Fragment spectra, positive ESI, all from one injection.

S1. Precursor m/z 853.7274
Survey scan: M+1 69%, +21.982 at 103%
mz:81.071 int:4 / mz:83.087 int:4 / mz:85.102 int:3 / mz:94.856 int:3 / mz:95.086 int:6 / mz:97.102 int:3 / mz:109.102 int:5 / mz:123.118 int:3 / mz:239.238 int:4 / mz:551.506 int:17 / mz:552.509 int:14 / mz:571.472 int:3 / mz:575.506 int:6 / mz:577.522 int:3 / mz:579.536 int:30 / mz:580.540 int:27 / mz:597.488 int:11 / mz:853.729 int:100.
Tentative composition C53H98NaO6+. Observed at 1014 s. Collision energy 25.
Peaks: 81.071 C6H9+; 83.087 C6H11+; 85.102 C6H13+; 95.086 C7H11+; 97.102 C7H13+; 109.102 C8H13+; 123.118 C9H15+; 239.238 C16H31O+; 575.506 C35H68NaO4+; 579.536 C35H72NaO4+; 597.488 C37H66NaO4+; 853.729 C53H98NaO6+ (precursor)

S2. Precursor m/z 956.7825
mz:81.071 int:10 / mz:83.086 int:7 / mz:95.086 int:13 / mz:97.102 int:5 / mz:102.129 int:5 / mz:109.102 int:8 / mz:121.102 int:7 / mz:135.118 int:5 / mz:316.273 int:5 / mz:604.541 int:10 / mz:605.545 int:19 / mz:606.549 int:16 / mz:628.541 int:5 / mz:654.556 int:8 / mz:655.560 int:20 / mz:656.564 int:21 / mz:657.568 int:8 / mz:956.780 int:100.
Composition C61H104NaO6+; not identified further. What was isolated is the M+1 isotope of that ion. The spectrum may be mixed. Observed at 1016 s. Collision energy 25.

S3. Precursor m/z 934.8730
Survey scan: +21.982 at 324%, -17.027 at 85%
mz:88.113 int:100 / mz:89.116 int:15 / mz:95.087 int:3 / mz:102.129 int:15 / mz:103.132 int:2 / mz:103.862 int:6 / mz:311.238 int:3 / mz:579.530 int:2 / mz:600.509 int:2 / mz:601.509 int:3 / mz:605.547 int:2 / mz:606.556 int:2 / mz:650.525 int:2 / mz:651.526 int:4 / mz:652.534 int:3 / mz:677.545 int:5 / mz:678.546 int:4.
Tentative composition C59H114NO6+. Likely class: Glycerolipids. What was isolated is the M+2 isotope of that ion. Observed at 1015 s. Collision energy 25.

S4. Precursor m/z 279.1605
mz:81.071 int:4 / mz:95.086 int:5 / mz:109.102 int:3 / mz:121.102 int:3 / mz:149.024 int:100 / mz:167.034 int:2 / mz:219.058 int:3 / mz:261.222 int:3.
Ion C16H23O4+, likely [M+H]+ of C16H22O4; structure open. Likely class: Benzene and substituted derivatives. Observed at 1015 s. Collision energy 25.
Peaks: 81.071 C6H9+; 95.086 C7H11+; 149.024 C8H5O3+
Chance of each structure for C16H22O4 [M+H]+: Dibutyl phthalate, CCCCOC(=O)c1ccccc1C(=O)OCCCC, p=30%; Diisobutyl phthalate, CC(C)COC(=O)c1ccccc1C(=O)OCC(C)C, p=7%; MEHP, CCCCC(CC)COC(=O)c1ccccc1C(=O)O, p=5%; not listed, p=58%

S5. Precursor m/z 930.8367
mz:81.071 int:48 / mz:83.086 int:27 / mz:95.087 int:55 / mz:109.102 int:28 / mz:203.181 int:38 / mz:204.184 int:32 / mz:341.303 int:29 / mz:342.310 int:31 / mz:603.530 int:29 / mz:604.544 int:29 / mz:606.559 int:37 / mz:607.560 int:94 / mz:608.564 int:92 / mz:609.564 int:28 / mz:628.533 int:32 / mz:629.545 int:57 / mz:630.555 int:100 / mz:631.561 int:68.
Small ions: 109.102 C8H13+, 95.087 C7H11+, 83.086 C6H11+, 81.071 C6H9+. Observed at 1022 s. Collision energy 25.

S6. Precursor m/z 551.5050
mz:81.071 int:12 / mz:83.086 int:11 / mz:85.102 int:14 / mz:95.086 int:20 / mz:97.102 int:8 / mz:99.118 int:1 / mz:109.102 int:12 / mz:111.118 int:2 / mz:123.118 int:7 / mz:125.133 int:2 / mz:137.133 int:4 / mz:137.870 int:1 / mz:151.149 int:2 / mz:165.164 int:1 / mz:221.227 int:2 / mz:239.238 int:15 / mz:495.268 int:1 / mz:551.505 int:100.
Composition C35H67O4+; not identified further. Likely class: Glycerolipids. Observed at 1023 s. Collision energy 25.
Peaks: 81.071 C6H9+; 83.086 C6H11+; 85.102 C6H13+; 95.086 C7H11+; 97.102 C7H13+; 99.118 C7H15+; 109.102 C8H13+; 111.118 C8H15+; 123.118 C9H15+; 125.133 C9H17+; 137.133 C10H17+; 151.149 C11H19+; 165.164 C12H21+; 551.505 C35H67O4+ (precursor)

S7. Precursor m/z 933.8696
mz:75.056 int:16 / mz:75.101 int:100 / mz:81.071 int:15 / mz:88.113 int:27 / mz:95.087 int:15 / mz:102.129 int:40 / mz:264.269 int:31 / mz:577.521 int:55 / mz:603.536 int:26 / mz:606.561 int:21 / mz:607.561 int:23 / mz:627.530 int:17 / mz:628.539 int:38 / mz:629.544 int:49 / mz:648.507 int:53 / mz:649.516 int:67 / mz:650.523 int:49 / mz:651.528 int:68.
Tentative composition C59H114NO6+. What was isolated is the M+1 isotope of that ion. The spectrum may be mixed. Observed at 1022 s. Collision energy 25.

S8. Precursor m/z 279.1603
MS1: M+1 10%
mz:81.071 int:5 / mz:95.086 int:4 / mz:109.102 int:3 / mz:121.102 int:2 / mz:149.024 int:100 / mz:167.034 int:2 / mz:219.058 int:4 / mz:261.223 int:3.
Ion C16H23O4+, likely [M+H]+ of C16H22O4; structure open. Likely class: Benzene and substituted derivatives. Observed at 1022 s. Collision energy 25.
Peaks: 81.071 C6H9+; 95.086 C7H11+; 149.024 C8H5O3+
Chance of each structure for C16H22O4 [M+H]+: Dibutyl phthalate, CCCCOC(=O)c1ccccc1C(=O)OCCCC, p=30%; Diisobutyl phthalate, CC(C)COC(=O)c1ccccc1C(=O)OCC(C)C, p=7%; MEHP, CCCCC(CC)COC(=O)c1ccccc1C(=O)O, p=5%; not listed, p=58%

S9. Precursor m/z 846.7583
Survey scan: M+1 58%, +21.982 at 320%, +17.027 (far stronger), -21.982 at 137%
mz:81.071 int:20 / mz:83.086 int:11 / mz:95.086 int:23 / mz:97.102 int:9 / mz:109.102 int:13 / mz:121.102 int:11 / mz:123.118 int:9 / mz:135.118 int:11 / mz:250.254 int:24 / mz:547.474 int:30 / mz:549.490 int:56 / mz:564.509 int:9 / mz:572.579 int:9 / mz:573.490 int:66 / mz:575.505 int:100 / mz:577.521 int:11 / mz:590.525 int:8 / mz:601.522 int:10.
Composition C53H100NO6+; not identified further. Observed at 1016 s. Collision energy 25.

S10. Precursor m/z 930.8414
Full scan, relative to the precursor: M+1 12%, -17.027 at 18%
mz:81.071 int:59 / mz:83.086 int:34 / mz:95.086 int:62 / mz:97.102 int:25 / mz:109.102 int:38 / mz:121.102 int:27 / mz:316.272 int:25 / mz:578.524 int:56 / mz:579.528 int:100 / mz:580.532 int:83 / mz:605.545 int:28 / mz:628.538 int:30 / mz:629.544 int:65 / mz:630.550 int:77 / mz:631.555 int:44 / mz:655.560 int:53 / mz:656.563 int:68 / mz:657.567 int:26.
Composition C59H110NO6+; not identified further. Likely class: Glycerolipids. What was isolated is the M+2 isotope of that ion. Observed at 1015 s. Collision energy 25.

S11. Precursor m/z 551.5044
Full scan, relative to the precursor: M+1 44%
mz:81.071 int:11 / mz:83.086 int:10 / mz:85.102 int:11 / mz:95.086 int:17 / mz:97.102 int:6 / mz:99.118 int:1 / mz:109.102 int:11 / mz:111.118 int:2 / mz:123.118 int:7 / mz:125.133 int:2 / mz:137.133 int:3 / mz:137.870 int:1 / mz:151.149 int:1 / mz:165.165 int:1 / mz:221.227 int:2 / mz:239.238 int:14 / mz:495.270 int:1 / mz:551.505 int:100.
Composition C35H67O4+; not identified further. Likely class: Glycerolipids. Observed at 1010 s. Collision energy 25.
Peaks: 81.071 C6H9+; 83.086 C6H11+; 85.102 C6H13+; 95.086 C7H11+; 97.102 C7H13+; 99.118 C7H15+; 109.102 C8H13+; 111.118 C8H15+; 123.118 C9H15+; 125.133 C9H17+; 137.133 C10H17+; 151.149 C11H19+; 165.165 C12H21+; 221.227 C16H29+; 551.505 C35H67O4+ (precursor)

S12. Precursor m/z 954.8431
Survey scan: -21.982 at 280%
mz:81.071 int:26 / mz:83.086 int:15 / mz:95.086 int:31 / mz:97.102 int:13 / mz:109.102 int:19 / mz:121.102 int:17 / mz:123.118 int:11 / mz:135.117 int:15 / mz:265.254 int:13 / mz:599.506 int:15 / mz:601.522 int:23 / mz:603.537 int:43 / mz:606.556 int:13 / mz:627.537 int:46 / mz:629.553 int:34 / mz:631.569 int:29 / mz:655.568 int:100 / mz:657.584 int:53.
Composition C61H110NO6+; not identified further. What was isolated is the M+2 isotope of that ion. Observed at 1026 s. Collision energy 25.

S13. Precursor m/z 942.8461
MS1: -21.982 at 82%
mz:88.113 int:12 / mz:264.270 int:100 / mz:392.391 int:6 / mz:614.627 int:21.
Tentative composition C60H110NO6+. What was isolated is the M+2 isotope of that ion. Observed at 1015 s. Collision energy 25.

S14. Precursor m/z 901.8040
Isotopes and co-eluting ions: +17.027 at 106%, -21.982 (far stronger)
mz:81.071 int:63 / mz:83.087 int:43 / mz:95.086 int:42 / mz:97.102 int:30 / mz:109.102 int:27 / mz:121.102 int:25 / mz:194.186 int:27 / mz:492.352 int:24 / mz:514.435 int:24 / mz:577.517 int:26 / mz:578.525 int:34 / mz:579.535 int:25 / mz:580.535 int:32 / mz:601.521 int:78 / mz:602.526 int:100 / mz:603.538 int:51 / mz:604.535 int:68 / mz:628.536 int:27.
Small ions: 109.102 C8H13+, 97.102 C7H13+, 95.086 C7H11+, 83.087 C6H11+, 81.071 C6H9+. Observed at 1025 s. Collision energy 25.

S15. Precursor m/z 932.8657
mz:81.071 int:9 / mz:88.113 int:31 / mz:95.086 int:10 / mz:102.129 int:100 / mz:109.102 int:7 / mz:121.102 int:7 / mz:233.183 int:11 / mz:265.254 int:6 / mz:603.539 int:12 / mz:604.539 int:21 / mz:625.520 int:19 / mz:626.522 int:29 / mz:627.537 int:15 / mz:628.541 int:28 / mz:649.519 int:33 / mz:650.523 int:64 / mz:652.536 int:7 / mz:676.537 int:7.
Composition C59H114NO6+; not identified further. This scan alone may not settle the call. The spectrum may be mixed. Observed at 1013 s. Collision energy 25.

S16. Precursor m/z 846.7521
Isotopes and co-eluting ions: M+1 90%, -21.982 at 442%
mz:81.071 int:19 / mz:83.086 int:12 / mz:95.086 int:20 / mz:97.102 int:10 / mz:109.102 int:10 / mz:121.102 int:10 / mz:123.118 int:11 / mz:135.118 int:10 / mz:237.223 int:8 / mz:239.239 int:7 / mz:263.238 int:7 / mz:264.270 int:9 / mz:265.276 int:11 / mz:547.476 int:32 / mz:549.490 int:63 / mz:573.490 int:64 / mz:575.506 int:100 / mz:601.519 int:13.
Small ions: 135.118 C10H15+, 123.118 C9H15+, 109.102 C8H13+, 97.102 C7H13+, 95.086 C7H11+, 83.086 C6H11+, 81.071 C6H9+. Observed at 1023 s. Collision energy 25.

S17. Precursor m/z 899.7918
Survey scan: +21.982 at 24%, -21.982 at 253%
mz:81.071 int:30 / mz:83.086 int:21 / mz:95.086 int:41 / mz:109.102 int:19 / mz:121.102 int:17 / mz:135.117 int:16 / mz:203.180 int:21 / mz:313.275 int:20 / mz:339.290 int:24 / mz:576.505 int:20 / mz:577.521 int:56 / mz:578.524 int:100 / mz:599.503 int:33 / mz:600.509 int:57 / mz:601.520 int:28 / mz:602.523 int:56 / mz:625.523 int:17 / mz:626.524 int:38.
Composition C57H104NO6+; not identified further. What was isolated is the M+1 isotope of that ion. Observed at 1019 s. Collision energy 25.

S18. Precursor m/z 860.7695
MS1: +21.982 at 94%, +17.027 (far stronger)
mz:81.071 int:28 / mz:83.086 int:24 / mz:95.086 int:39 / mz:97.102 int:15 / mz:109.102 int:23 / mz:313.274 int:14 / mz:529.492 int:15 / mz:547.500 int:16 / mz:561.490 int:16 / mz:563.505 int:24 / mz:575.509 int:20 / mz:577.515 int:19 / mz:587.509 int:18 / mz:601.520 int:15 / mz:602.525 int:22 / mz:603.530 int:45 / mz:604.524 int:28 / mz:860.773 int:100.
Small ions: 109.102 C8H13+, 97.102 C7H13+, 95.086 C7H11+, 83.086 C6H11+, 81.071 C6H9+. Observed at 1010 s. Collision energy 25.

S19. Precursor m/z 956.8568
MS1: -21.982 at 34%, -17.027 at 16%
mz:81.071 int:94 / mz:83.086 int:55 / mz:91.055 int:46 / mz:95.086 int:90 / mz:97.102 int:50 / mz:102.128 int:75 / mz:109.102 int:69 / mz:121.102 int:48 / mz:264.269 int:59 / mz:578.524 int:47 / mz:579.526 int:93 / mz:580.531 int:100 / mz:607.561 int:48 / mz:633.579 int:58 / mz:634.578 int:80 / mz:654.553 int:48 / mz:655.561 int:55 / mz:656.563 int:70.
Composition C61H112NO6+; not identified further. Likely class: Glycerolipids. What was isolated is the M+2 isotope of that ion. Observed at 1020 s. Collision energy 25.

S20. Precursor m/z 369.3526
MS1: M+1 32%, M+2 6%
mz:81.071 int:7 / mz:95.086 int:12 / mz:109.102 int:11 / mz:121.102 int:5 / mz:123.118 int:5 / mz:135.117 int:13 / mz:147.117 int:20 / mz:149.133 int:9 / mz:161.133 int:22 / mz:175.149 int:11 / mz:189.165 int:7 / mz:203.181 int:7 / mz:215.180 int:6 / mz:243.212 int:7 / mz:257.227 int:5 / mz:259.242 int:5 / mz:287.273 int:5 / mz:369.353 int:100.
[M+H-2H2O]+ of C27H48O2; a weak lead is 5-beta-cholestan-3-beta,6-beta-diol, CC(C)CCCC(C)C1CCC2C3CC(O)C4CC(O)CCC4(C)C3CCC12C or something close to it. Likely class: Steroids and steroid derivatives. Observed at 1020 s. Collision energy 25.
Peaks: 81.071 C6H9+; 95.086 C7H11+; 109.102 C8H13+; 123.118 C9H15+; 135.117 C10H15+; 147.117 C11H15+; 149.133 C11H17+; 161.133 C12H17+; 175.149 C13H19+; 189.165 C14H21+; 203.181 C15H23+; 369.353 C27H45+ (precursor)
Chance of each structure: Cholesterol, CC(C)CCCC(C)C1CCC2C3CC=C4CC(O)CCC4(C)C3CCC12C as [M+H-H2O]+, p=30%; 5-beta-cholestan-3-beta,6-beta-diol, CC(C)CCCC(C)C1CCC2C3CC(O)C4CC(O)CCC4(C)C3CCC12C as [M+H-2H2O]+, p=5%; not listed, p=65%

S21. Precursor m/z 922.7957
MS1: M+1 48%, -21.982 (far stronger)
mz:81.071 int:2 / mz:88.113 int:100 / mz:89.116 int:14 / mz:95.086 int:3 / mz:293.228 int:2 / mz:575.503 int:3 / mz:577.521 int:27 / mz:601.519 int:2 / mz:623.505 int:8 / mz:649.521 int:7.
Composition C58H106NaO6+; not identified further. What was isolated is the M+1 isotope of that ion. Observed at 1023 s. Collision energy 25.

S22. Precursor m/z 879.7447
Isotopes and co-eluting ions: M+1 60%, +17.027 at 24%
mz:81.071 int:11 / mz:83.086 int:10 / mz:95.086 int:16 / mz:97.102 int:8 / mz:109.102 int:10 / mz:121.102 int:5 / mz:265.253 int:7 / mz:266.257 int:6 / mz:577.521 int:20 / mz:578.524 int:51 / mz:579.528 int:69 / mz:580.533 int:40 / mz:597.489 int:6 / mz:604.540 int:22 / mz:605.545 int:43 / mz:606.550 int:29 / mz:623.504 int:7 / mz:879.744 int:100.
Composition C55H100NaO6+; not identified further. This scan alone may not settle the call. Observed at 1021 s. Collision energy 25.

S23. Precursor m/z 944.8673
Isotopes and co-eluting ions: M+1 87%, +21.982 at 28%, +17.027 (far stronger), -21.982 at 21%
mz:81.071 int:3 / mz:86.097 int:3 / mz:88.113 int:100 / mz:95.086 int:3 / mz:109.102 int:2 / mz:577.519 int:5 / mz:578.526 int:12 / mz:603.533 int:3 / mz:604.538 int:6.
Tentative composition C60H114NO6+. Observed at 1022 s. Collision energy 25.

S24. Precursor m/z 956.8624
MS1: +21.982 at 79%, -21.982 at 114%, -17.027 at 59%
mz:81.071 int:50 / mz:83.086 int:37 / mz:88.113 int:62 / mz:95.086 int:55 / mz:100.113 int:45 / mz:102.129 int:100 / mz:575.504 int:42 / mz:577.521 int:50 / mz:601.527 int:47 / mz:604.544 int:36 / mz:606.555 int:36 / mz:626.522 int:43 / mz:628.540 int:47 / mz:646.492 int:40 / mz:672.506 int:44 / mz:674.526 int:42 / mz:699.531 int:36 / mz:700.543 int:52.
Small ions: 102.129 C6H16N+, 100.113 C6H14N+, 95.086 C7H11+, 88.113 C5H14N+, 83.086 C6H11+, 81.071 C6H9+. Observed at 1011 s. Collision energy 25.

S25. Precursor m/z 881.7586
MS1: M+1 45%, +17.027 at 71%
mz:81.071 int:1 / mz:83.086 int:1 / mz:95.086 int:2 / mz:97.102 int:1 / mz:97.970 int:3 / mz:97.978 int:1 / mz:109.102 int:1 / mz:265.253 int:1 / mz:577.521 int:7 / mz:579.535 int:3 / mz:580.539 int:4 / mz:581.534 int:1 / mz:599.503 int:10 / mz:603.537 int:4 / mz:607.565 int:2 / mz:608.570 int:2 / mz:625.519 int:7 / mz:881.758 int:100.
Small ions: 109.102 C8H13+, 97.102 C7H13+, 95.086 C7H11+, 83.086 C6H11+, 81.071 C6H9+. Observed at 1021 s. Collision energy 25.

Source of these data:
Sample origin: Mus musculus
MS platform: Thermo Q Exactive Plus Orbitrap
Sample: time: 16 weeks; treatment: high-fat diet; method: positive mode, reversed phase C18; genotype: LBP overexpression knock-in (LBP KI/KI); material: liver; chromatography: Reversed phase; ACQUITY UPLC CSH C18 (100 x 2.1mm,1.7um)
Project: Lipidomics study on the effect of LBP protein on hepatic lipid composition in mice
